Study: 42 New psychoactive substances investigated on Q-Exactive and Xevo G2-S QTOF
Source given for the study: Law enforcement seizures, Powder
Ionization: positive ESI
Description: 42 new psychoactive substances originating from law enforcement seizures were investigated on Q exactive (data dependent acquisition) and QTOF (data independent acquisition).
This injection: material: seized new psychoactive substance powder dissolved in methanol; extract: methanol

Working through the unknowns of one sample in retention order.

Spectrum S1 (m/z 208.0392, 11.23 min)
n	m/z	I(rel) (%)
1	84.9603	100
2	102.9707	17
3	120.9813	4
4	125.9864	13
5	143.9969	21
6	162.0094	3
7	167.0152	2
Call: Probably not a sample metabolite as such: calcium adduct ion, CaC7H10N3O2+.

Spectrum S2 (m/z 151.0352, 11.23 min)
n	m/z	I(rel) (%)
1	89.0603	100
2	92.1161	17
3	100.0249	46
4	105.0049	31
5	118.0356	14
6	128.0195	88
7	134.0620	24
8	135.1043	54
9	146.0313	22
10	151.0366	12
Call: Probably not a sample metabolite as such: magnesium adduct ion, MgC5H7N2O2+. This scan alone may not settle the call.

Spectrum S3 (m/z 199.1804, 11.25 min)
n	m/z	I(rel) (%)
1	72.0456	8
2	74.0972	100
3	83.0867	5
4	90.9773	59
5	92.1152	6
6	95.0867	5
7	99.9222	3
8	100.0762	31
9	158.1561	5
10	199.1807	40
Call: Best ion formula, uncertain: C11H23N2O+.
Structure candidates for C11H22N2O [M+H]+, most likely first: 3-cyclohexyl-1,1-diethylurea, CCN(CC)C(=O)NC1CCCCC1 0.49; other 0.51

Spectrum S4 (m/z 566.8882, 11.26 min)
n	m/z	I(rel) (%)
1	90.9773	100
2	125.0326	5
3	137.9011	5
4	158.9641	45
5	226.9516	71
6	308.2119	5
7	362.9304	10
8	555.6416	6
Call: Reads as inorganic or metal-containing ion.

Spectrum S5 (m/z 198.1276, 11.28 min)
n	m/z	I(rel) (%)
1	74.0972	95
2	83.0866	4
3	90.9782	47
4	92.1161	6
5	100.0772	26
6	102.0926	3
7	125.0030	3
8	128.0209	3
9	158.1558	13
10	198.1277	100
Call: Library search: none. Formula: undetermined. Low-mass fragments fit 74.0972 C4H12N+.

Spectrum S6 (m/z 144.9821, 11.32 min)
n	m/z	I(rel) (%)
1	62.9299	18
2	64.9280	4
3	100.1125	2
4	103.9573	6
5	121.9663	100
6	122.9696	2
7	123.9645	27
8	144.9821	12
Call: Reads as inorganic or metal-containing ion.

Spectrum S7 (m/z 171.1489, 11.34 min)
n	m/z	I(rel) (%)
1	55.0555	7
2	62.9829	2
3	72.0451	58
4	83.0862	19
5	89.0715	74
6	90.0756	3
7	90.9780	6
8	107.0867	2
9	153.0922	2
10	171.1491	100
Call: Likely 3-Cyclohexyl-1,1-dimethylurea, CN(C)C(=O)NC1CCCCC1 (C9H18N2O, [M+H]+).
Structure candidates for C9H18N2O [M+H]+, most likely first: 3-Cyclohexyl-1,1-dimethylurea, CN(C)C(=O)NC1CCCCC1 0.72; other 0.28

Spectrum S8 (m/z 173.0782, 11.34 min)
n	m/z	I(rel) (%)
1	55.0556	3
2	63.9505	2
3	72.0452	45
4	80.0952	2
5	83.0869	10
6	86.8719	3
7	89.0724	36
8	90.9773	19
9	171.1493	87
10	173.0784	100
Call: Composition C6H14NaO4+; not identified further. This ion alone may not settle the call. Some main peaks are unassigned, so the spectrum may be mixed.

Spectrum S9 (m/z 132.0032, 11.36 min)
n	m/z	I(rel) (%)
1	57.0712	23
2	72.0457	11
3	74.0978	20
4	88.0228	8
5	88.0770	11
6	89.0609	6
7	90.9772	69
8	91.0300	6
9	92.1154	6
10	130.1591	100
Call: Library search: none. Formula: undetermined.

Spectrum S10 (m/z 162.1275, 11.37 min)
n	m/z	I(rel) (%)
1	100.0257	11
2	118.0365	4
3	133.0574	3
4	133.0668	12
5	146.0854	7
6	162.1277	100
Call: Best ion formula, uncertain: C11H16N+. This scan alone may not settle the call.

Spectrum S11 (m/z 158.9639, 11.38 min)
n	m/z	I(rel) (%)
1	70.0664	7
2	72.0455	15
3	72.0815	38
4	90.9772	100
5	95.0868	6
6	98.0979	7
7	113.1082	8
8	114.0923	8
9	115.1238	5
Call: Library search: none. Formula: undetermined.

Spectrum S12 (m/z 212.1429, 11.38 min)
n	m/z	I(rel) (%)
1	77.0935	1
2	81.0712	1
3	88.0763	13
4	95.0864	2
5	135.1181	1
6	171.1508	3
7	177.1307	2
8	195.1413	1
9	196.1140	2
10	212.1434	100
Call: Best ion formula, uncertain: C13H19NNa+. This ion alone may not settle the call.

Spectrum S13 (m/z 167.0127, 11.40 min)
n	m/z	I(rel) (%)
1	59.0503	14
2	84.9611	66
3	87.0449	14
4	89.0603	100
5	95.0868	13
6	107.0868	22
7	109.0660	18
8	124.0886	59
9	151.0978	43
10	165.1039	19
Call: Probably not a sample metabolite as such: calcium adduct ion, CaC5H7N2O2+. This scan alone may not settle the call.

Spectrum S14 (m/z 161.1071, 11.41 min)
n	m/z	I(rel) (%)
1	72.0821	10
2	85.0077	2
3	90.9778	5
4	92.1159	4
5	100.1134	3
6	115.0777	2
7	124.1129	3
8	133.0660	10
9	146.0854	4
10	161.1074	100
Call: Best ion formula, uncertain: C10H13N2+. This scan alone may not settle the call.

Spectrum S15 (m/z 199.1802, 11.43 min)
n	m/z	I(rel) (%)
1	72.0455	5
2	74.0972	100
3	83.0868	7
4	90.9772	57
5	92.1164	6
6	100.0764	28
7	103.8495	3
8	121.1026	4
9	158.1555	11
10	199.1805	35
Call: Best ion formula, uncertain: C11H23N2O+.
Structure candidates for C11H22N2O [M+H]+, most likely first: 3-cyclohexyl-1,1-diethylurea, CCN(CC)C(=O)NC1CCCCC1 0.49; other 0.51

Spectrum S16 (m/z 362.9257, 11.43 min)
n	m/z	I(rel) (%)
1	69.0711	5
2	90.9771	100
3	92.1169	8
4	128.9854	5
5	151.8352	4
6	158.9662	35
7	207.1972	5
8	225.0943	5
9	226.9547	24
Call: Reads as inorganic or metal-containing ion.

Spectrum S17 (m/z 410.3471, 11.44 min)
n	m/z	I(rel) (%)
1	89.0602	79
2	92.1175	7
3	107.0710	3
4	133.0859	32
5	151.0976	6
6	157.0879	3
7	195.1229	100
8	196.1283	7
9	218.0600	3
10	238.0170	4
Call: C21H48NO6+; most likely C21H44O6 as [M+NH4]+. No structure assigned.

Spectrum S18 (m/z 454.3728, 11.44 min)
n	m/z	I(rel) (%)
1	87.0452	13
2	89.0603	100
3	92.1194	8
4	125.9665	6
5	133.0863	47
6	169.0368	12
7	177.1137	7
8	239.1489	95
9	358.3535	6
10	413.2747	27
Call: C23H52NO7+; most likely C23H48O7 as [M+NH4]+. No structure assigned.

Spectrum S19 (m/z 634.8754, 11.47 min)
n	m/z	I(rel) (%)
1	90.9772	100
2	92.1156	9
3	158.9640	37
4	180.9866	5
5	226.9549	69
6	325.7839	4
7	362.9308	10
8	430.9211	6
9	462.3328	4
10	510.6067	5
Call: Reads as inorganic or metal-containing ion.

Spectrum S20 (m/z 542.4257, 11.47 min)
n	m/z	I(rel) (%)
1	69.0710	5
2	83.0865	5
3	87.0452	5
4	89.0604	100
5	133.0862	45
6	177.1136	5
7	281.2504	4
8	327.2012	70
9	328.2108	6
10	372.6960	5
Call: C27H60NO9+; most likely C27H56O9 as [M+NH4]+. No structure assigned.
Structure candidates for C27H56O9 [M+NH4]+, most likely first: CCCCCCCCCCCOCCOCCOCCOCCOCCOCCOCCOCCO 0.13; other 0.87

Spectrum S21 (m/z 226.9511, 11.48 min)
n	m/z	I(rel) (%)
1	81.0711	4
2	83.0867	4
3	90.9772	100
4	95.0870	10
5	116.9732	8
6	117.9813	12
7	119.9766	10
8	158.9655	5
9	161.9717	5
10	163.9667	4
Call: Reads as inorganic or metal-containing ion.

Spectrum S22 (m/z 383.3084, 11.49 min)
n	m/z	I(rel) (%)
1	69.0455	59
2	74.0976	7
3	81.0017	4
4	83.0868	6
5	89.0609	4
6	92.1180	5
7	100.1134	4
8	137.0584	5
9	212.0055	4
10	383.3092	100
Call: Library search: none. Formula: undetermined. Low-mass fragments fit 100.1134 C6H14N+, 89.0609 C4H9O2+, 83.0868 C6H11+, 74.0976 C4H12N+, 69.0455 C3H5N2+.

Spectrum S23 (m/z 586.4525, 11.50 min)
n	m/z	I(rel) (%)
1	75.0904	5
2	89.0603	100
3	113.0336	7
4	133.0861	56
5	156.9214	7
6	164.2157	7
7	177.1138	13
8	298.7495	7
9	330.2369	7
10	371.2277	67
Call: C29H64NO10+; most likely C29H60O10 as [M+NH4]+. No structure assigned.

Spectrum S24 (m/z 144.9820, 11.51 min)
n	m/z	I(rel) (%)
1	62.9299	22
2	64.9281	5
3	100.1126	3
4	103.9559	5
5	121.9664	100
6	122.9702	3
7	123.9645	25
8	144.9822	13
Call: Reads as inorganic or metal-containing ion.

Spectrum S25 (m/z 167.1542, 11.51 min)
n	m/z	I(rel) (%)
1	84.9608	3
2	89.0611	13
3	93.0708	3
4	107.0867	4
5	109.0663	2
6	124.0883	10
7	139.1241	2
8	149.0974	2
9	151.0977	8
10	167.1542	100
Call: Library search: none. Formula: undetermined. Mass differences fit C2H4 to 139.1241. Low-mass fragments fit 139.1241 C8H15N2+, 107.0867 C8H11+, 93.0708 C7H9+.

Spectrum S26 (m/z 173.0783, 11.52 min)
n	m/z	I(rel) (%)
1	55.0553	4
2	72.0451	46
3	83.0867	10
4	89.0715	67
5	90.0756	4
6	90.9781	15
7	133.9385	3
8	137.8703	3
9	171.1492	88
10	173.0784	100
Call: Best ion formula, uncertain: C6H14NaO4+. This ion alone may not settle the call. Some main peaks are unassigned, so the spectrum may be mixed.

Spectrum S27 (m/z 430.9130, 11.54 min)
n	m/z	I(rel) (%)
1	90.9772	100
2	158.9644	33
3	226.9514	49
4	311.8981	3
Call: Reads as inorganic or metal-containing ion.

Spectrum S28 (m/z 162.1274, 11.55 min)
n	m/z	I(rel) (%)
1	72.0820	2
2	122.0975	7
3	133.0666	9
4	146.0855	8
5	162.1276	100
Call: Best ion formula, uncertain: C11H16N+. This scan alone may not settle the call.

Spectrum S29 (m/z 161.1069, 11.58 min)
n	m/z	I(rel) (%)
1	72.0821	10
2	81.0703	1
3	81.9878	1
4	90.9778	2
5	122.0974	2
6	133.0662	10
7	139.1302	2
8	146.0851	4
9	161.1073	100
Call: Best ion formula, uncertain: C10H13N2+.

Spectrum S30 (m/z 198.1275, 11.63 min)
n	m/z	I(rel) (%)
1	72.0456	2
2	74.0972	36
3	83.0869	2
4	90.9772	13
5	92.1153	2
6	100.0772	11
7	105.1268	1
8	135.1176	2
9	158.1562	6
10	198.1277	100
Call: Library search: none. Formula: undetermined. Low-mass fragments fit 135.1176 C10H15+, 83.0869 C6H11+, 74.0972 C4H12N+.
